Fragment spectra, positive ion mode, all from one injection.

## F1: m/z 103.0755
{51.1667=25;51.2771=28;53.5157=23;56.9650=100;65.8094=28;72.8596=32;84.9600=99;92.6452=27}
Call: Best ion formula, uncertain: C5H11O2+. A better scan would help confirm this. Some main peaks are unassigned, so the spectrum may be mixed. The spectrum may be mixed. Elutes at 0.6 min. Energy setting: 35.

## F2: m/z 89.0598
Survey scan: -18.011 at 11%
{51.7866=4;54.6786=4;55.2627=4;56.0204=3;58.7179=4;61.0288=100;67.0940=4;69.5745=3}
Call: Ion formula C4H9O2+; adduct and structure open. Elutes at 0.5 min. Energy setting: 35.
Peaks: m/z 61.0288 C2H5O2+ (C2H4 lost)
Chance of each structure for C4H8O2 [M+H]+: Ethyl acetate, CCOC(C)=O 12%; Isopropyl formate, CC(C)OC=O 6%; not listed 82%

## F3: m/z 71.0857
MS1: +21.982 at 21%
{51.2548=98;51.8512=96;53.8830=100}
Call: Best ion formula, uncertain: C5H11+. Possibly formed in the source. Some main peaks are unassigned, so the spectrum may be mixed. Elutes at 0.5 min. Energy setting: 35.

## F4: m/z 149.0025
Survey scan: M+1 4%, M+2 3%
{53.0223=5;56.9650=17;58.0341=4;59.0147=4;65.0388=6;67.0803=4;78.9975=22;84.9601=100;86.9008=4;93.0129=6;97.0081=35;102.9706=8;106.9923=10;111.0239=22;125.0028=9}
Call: Probably not a sample metabolite as such: calcium adduct ion, CaC5H5N2O+. Elutes at 0.5 min. Energy setting: 35.

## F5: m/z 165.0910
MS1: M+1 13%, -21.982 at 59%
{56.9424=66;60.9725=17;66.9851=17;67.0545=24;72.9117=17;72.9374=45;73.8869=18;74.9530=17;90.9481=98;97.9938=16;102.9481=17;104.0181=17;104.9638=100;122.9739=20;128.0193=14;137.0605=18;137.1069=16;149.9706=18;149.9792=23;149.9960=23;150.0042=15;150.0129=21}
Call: Best ion formula, uncertain: C10H13O2+. Some main peaks are unassigned, so the spectrum may be mixed. Elutes at 0.5 min. Energy setting: 35.

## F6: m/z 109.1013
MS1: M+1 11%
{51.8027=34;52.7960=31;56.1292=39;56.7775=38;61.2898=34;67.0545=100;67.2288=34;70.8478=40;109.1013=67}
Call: Ion formula C8H13+; adduct and structure open. A better scan would help confirm this. Some main peaks are unassigned, so the spectrum may be mixed. Elutes at 0.6 min. Energy setting: 35.

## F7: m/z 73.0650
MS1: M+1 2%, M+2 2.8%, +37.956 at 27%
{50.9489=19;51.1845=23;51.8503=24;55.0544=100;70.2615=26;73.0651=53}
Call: Ion formula C4H9O+; adduct and structure open. A better scan would help confirm this. Elutes at 0.6 min. Energy setting: 35.
Peaks: m/z 73.0651 C4H9O+ (precursor); m/z 55.0544 C4H7+ (H2O lost)
Chance of each structure for C4H8O [M+H]+: 2-methylpropanal, CC(C)C=O 14%; Butanone, CCC(C)=O 8%; Butanal, CCCC=O 3%; not listed 75%

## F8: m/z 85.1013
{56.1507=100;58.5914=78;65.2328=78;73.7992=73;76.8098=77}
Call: Best ion formula, uncertain: C6H13+. A better scan would help confirm this. Some main peaks are unassigned, so the spectrum may be mixed. The spectrum may be mixed. Elutes at 0.6 min. Energy setting: 35.

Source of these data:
Source: Vibrio cholerae
Acquired on: Thermo Fusion Orbitrap
Strain: N16961 background
Method: rp pos
Material: bacterial cells
Run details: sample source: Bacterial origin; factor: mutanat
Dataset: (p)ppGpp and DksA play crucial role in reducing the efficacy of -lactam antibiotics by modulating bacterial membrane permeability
